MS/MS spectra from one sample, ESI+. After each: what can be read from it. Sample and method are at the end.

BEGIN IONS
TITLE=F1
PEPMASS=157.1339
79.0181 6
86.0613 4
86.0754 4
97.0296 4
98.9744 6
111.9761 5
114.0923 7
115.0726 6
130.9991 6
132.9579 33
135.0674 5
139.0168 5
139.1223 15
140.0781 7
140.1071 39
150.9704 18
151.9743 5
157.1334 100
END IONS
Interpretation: Ion C8H17N2O+, likely [M+H]+ of C8H16N2O; structure open. RT 1.1 min.

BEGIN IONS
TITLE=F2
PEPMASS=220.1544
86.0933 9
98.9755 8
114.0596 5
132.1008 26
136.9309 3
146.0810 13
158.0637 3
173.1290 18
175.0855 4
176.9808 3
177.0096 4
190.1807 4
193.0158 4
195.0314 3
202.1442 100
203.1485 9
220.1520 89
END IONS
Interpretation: Neutral losses: H2O to 202.1442. Formula candidates: C10H22NO4+ 0.50. Top candidate: [M+H]+ of C10H21NO4. If C10H22NO4+: fragments: 202.1442 C10H20NO3+, 146.0810 C6H12NO3+. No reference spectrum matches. RT 1.3 min.

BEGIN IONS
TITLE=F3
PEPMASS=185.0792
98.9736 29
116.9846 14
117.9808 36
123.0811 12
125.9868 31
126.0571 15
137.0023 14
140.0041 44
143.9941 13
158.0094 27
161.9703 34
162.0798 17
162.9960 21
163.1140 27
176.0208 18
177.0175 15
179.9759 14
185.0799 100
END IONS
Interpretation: No confident formula. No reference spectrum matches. RT 1.4 min.

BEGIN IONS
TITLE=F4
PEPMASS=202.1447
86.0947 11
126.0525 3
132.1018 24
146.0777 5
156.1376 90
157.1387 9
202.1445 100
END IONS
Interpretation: Ion C10H20NO3+, likely [M+H]+ of C10H19NO3; structure open. This scan alone may not settle the call. RT 1.5 min.
Fragment ions: 202.1445 = C10H20NO3+ precursor; 156.1376 = C9H18NO+ (CH2O2 lost); 132.1018 = C6H14NO2+ (C4H6O lost)

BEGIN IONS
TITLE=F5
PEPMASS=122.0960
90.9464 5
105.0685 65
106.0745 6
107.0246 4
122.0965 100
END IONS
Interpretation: The ion is C8H12N+. This scan alone may not settle the call. RT 1.6 min.

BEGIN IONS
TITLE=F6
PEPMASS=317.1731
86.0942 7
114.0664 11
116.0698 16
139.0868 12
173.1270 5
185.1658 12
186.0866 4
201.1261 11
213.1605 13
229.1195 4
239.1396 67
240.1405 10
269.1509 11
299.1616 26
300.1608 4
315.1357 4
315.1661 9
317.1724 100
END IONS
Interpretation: Best ion formula, uncertain: C17H26NaO4+. RT 1.7 min.
Fragment ions: 299.1616 = C17H24NaO3+ (H2O lost); 269.1509 = C16H22NaO2+ (CH4O2 lost); 239.1396 = C15H20NaO+ (C2H6O3 lost); 229.1195 = C13H18NaO2+ (C4H8O2 lost); 201.1261 = C14H17O+

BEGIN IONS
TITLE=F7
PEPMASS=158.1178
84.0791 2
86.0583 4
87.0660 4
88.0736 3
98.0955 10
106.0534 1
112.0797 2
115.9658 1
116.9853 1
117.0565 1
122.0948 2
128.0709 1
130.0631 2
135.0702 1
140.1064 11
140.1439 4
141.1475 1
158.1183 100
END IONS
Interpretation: Best ion formula, uncertain: C8H16NO2+. This scan alone may not settle the call. RT 1.8 min.

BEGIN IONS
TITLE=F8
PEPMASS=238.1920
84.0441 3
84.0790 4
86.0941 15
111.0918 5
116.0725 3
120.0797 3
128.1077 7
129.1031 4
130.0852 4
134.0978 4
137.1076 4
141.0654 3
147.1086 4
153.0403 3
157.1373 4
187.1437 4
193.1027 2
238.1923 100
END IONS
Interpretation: Fragments with one fitting formula: 137.1076 C8H13N2+, 128.1077 C7H14NO+, 111.0918 C6H11N2+, 84.0441 C4H6NO+. No confident formula. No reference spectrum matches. RT 2.0 min.

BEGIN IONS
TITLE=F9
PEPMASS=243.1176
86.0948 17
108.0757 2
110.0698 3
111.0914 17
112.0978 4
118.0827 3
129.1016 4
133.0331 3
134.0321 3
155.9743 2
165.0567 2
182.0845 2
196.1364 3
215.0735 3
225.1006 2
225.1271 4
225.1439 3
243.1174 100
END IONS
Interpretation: Fragments with one fitting formula: 111.0914 C6H11N2+. No confident formula. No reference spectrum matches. RT 2.2 min.

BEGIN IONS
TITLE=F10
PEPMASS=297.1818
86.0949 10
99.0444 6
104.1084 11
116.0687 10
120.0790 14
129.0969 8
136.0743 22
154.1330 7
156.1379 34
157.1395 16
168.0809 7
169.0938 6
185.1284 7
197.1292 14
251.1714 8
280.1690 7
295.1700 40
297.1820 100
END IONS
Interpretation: Best ion formula, uncertain: C15H25N2O4+. This scan alone may not settle the call. RT 2.2 min.

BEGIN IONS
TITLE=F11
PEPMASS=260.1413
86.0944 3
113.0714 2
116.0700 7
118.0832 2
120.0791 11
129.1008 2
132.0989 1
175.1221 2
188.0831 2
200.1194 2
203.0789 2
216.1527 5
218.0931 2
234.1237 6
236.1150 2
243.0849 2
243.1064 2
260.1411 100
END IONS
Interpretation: Neutral losses: C3H6 to 218.0931, C2H4O2 to 200.1194. Fragments with one fitting formula: 116.0700 C5H10NO2+, 113.0714 C5H9N2O+. No confident formula. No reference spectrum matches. RT 2.4 min.

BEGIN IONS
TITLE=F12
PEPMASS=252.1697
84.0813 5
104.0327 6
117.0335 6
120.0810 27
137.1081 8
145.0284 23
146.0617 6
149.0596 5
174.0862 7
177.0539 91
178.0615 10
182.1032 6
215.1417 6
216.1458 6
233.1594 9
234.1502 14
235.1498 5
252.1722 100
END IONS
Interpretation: Fragments with one fitting formula: 137.1081 C8H13N2+, 120.0810 C8H10N+, 84.0813 C5H10N+. No confident formula. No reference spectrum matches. RT 2.5 min.

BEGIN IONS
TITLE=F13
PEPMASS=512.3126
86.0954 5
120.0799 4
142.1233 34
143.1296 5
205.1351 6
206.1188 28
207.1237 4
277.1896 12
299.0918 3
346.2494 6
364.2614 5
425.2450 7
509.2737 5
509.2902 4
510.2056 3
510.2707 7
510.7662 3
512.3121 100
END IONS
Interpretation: Fragments with one fitting formula: 142.1233 C8H16NO+, 120.0799 C8H10N+, 86.0954 C5H12N+. No confident formula. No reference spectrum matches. RT 2.9 min.

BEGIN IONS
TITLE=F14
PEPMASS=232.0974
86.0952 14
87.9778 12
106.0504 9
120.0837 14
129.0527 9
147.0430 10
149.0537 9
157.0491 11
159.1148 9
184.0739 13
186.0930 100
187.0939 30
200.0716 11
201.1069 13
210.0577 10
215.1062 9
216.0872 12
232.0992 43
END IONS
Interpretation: Best ion formula, uncertain: C13H14NO3+. RT 3.0 min.

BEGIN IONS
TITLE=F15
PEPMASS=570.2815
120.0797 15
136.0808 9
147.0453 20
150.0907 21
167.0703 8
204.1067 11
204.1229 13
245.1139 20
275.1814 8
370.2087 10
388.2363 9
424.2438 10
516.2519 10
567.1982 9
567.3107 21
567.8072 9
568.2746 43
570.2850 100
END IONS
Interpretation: Fragments with one fitting formula: 120.0797 C8H10N+. No confident formula. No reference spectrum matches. RT 3.0 min.

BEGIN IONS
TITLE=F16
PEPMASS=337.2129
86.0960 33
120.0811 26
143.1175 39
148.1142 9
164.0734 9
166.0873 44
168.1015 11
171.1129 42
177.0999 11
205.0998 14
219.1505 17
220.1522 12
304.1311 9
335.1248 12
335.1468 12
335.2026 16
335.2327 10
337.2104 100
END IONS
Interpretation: Fragments with one fitting formula: 120.0811 C8H10N+, 86.0960 C5H12N+. No confident formula. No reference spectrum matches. RT 3.0 min.

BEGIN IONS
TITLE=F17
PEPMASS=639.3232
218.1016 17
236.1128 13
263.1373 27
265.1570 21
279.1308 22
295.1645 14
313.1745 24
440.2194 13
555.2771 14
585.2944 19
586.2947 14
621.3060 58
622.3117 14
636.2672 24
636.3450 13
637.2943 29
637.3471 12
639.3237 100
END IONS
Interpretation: No confident formula. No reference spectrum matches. RT 3.0 min.

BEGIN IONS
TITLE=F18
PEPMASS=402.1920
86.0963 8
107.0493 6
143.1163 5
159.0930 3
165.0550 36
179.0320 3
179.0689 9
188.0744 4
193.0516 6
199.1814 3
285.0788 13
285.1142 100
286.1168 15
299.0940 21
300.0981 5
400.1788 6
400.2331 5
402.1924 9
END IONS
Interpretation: Best ion formula, uncertain: C22H28NO6+. RT 3.1 min.
Fragment ions: 402.1924 = C22H28NO6+ precursor; 285.1142 = C20H15NO+•; 165.0550 = C9H9O3+; 107.0493 = C7H7O+; 86.0963 = C5H12N+

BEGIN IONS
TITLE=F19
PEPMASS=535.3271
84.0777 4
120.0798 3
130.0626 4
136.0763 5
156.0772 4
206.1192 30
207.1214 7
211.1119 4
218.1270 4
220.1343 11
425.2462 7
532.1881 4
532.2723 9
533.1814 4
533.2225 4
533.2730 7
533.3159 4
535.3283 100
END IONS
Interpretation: Fragments with one fitting formula: 136.0763 C8H10NO+, 120.0798 C8H10N+. No confident formula. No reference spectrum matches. RT 3.3 min.

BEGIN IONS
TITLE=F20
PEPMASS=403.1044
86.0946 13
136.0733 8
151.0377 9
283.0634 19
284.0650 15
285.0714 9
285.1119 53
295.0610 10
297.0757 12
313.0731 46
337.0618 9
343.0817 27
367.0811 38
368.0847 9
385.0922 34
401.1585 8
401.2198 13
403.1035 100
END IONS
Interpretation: Neutral losses: H2O to 385.0922, 2 H2O to 367.0811, C2H4O2 to 343.0817. Formula candidates: C21H15N4O5+ 0.24. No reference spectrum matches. RT 3.4 min.

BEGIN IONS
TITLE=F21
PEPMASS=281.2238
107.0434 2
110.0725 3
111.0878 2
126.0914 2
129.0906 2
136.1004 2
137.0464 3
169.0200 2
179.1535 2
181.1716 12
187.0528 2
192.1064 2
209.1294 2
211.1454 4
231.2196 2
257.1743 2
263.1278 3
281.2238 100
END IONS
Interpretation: Fragments with one fitting formula: 126.0914 C7H12NO+. No confident formula. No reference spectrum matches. RT 3.5 min.

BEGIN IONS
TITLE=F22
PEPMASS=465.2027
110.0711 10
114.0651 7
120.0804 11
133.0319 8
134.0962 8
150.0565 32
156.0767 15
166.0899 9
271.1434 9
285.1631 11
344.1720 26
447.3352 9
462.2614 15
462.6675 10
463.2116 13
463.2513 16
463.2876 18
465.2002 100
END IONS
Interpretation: Best ion formula, uncertain: C24H30N2NaO6+. This ion alone may not settle the call. RT 3.8 min.

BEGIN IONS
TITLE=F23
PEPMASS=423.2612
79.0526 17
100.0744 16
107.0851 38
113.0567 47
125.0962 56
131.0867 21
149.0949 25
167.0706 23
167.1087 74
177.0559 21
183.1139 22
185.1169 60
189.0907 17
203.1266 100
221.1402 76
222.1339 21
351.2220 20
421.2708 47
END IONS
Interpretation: Fragments with one fitting formula: 125.0962 C8H13O+, 107.0851 C8H11+. No confident formula. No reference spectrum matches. RT 4.0 min.

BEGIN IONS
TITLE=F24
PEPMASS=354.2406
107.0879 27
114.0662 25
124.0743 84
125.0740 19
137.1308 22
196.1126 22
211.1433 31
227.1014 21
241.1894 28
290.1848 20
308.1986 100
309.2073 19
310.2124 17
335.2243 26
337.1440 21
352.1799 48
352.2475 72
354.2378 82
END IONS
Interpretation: Neutral losses: C2H6O to 308.1986. No confident formula. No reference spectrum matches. RT 4.2 min.

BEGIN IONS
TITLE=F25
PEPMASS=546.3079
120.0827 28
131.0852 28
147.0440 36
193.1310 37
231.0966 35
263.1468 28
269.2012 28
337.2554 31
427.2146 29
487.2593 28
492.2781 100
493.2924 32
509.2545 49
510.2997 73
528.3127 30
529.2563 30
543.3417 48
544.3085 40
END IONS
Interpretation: Fragments with one fitting formula: 131.0852 C10H11+. No confident formula. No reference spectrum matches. RT 4.5 min.

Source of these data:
Sample origin: Mus musculus
Instrument: maXis
Preparation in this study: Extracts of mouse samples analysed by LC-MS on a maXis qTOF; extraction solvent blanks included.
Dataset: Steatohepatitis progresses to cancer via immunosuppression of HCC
Tags: HCC, NAFLD, NASH
